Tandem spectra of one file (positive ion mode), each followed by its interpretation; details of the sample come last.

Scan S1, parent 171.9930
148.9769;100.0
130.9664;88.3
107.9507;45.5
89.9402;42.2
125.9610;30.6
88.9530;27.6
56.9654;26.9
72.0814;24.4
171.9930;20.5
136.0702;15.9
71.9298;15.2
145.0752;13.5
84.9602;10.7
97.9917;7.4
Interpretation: Reads as inorganic or metal-containing ion. Confidence 0.80. Retention 258 s.

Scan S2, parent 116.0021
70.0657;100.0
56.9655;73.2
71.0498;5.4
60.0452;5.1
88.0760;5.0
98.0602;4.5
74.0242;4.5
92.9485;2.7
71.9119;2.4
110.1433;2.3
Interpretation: No confident formula. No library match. Retention 258 s.

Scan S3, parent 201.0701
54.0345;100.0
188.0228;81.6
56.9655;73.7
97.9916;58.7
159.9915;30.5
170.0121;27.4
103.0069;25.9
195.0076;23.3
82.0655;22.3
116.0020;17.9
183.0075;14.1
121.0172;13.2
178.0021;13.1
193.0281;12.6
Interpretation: Low-mass fragments fit 82.0655 C5H8N+, 54.0345 C3H4N+. No confident formula. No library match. Retention 256 s.

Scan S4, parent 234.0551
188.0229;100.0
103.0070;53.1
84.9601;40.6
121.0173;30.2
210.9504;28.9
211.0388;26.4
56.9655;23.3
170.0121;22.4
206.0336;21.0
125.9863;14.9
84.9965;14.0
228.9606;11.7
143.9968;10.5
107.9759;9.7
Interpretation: Likely calcium adduct ion: CaC9H12N3O2+. Confidence 0.63. Retention 255 s.

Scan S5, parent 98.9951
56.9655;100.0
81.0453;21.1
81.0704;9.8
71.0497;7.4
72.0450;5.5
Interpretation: Reads as inorganic or metal-containing ion. This scan alone may not settle the call. Confidence 0.76. Retention 259 s.

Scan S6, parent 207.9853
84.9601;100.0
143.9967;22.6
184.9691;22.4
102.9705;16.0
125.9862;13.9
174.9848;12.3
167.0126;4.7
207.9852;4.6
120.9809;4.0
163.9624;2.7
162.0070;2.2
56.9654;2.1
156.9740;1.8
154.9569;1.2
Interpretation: Reads as inorganic or metal-containing ion. Confidence 0.80. Retention 256 s.

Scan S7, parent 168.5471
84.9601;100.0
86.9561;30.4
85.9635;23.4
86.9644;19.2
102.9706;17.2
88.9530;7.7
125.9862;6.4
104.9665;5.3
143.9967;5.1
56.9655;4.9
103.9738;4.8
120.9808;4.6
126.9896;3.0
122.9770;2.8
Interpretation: Reads as inorganic or metal-containing ion. Confidence 0.80. Retention 254 s.

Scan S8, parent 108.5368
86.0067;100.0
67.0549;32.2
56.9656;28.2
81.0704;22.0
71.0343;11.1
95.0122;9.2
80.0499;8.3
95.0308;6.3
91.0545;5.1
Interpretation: No confident formula. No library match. Retention 256 s.

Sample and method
Mass spectrometer: Q Exactive Plus
Preparation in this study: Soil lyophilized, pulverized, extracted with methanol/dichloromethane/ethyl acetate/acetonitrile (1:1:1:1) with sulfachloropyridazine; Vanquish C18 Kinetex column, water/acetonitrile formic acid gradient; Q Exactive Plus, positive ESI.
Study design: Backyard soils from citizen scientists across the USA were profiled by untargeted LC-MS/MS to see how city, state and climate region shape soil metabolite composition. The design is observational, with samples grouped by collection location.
Sample metadata: setting: city: Newalla; material: backyard soil; method: C18 reverse phase, positive mode, Q Exactive Plus; state: OK; extract: methanol/dichloromethane/ethyl acetate/acetonitrile 1:1:1:1
Title: Universtiy of Oklahoma USA soils 2019
Keywords: soil, citizen science
